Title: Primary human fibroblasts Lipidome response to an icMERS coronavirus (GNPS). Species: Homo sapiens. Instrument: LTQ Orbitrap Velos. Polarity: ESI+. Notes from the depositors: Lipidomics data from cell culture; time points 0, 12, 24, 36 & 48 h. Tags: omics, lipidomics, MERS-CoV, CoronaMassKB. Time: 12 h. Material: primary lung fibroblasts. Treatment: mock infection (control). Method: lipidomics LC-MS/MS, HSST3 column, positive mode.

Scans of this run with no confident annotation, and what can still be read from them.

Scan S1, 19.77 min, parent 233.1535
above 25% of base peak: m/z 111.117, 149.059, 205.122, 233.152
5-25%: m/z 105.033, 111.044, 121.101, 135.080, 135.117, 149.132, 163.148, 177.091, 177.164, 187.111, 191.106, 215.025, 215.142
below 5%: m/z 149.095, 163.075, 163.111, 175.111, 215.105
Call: Likely formula C15H20O2 ([M+H]+, ion C15H21O2+).
Assigned peaks: 105.033: C7H5O+; 111.044: C6H7O2+; 111.117: C8H15+; 121.101: C9H13+; 135.080: C9H11O+; 135.117: C10H15+; 149.059: C9H9O2+; 149.095: C10H13O+; 149.132: C11H17+; 163.075: C10H11O2+; 163.111: C11H15O+; 163.148: C12H19+; 175.111: C12H15O+; 177.091: C11H13O2+; 177.164: C13H21+; 187.111: C13H15O+; 191.106: C12H15O2+; 205.122: C13H17O2+; 215.142: C15H19O+; 233.152: C15H21O2+ precursor

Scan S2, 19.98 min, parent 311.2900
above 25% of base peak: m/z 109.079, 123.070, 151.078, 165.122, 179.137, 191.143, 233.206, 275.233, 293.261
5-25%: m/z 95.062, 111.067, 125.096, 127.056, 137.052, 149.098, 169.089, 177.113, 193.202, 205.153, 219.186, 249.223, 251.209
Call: Unassigned.

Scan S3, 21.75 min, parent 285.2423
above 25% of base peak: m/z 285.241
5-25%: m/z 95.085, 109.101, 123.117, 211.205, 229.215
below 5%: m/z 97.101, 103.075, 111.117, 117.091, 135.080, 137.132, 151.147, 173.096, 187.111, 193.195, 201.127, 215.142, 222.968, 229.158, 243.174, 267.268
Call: Tentatively the lipid MG 14:0 (C17H34O4, [M+H-H2O]+).
Assigned peaks: 95.085: C7H11+; 97.101: C7H13+; 103.075: C5H11O2+; 109.101: C8H13+; 111.117: C8H15+; 117.091: C6H13O2+; 123.117: C9H15+; 135.080: C9H11O+; 137.132: C10H17+; 151.147: C11H19+; 193.195: C14H25+; 211.205: C14H27O+; 229.215: C14H29O2+; 285.241: C17H33O3+ precursor

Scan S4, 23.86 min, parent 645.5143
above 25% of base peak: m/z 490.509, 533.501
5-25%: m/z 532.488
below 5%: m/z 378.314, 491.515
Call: Likely inorganic or metal-containing ion.

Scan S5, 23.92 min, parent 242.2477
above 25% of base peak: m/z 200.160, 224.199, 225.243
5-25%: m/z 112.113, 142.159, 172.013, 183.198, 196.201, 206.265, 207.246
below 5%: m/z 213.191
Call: By mass alone: 142.159 C9H20N+, 112.113 C7H14N+.

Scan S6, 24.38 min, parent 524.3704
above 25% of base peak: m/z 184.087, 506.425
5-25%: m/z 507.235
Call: Tentative composition C26H55NO7P+. Some main peaks are unassigned, so the spectrum may be mixed.

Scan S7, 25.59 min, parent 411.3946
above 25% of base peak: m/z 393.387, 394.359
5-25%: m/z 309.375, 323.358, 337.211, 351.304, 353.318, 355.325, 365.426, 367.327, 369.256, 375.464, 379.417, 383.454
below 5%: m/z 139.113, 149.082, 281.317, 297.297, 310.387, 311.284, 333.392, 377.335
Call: Tentative composition C25H51N2O2+. A better scan would help confirm this.

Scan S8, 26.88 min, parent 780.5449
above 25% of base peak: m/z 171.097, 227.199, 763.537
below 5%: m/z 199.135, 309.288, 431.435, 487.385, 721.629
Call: Tentative composition C40H78NO13+.
Assigned peaks: 227.199: C14H27O2+

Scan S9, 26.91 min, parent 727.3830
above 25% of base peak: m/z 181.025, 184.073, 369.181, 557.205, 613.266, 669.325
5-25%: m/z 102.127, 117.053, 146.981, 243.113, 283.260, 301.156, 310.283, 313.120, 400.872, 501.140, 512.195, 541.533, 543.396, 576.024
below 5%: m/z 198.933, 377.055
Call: By mass alone: 117.053 C5H9O3+, 102.127 C6H16N+.

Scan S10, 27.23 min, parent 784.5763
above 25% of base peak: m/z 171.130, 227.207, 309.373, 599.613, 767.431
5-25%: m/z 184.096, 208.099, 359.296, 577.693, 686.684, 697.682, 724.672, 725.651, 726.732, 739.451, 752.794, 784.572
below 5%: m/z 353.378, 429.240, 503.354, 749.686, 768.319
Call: Composition C40H82NO13+; not identified further. A better scan would help confirm this. Some main peaks are unassigned, so the spectrum may be mixed.

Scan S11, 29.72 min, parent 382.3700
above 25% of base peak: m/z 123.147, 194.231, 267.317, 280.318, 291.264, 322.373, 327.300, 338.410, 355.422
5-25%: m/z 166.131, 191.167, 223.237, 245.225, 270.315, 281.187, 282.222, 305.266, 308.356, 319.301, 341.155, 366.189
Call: Composition C24H48NO2+; not identified further. A better scan would help confirm this.

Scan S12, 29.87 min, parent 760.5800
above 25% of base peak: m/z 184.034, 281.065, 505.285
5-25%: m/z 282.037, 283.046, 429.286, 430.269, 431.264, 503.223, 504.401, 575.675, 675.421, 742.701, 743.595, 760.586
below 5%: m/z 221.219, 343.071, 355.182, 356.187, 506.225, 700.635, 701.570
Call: Tentative composition C42H83NO8P+.

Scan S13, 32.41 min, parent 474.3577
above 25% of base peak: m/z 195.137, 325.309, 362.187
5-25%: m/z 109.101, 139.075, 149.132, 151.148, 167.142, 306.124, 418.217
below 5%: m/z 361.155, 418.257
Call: Tentative composition C29H48NO4+.
Assigned peaks: 109.101: C8H13+; 139.075: C8H11O2+; 149.132: C11H17+; 151.148: C11H19+; 167.142: C11H19O+; 195.137: C12H19O2+; 325.309: C21H41O2+

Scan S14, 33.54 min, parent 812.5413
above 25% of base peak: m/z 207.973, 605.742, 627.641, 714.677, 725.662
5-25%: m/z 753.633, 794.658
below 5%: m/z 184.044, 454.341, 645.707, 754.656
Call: Tentative composition C44H79NO10P+. Some main peaks are unassigned, so the spectrum may be mixed.

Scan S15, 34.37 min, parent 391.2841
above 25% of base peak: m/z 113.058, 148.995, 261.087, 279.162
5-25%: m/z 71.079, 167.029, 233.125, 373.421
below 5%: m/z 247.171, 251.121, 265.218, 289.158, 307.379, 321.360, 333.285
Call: Tentative composition C24H39O4+. Some main peaks are unassigned, so the spectrum may be mixed.
